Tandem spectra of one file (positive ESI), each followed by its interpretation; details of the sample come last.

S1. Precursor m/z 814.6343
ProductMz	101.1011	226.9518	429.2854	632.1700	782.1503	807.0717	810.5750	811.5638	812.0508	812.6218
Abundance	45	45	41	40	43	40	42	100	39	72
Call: Tentative composition C46H89NO8P+. It comes off at 8.0 min.

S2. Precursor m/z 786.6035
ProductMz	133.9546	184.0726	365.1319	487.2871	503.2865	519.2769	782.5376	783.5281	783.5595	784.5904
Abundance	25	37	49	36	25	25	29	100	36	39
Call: Tentative composition C44H85NO8P+. It comes off at 8.1 min.

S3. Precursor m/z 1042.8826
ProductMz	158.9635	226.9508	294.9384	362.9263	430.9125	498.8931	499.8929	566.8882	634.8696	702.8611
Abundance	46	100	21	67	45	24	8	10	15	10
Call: Reads as salt cluster ion (C18H32O28P2Na9K2+). It comes off at 9.6 min.

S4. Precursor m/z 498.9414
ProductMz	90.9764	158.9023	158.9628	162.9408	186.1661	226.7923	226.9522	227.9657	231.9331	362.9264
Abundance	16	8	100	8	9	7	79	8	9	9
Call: Reads as inorganic or metal-containing ion. It comes off at 9.6 min.

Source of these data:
Source given for the study: LapTop
Mass spectrometer: maXis
Study design: 47 runs from 96-well plate positions, measured on a maXis instrument.
Study: LapTop v2
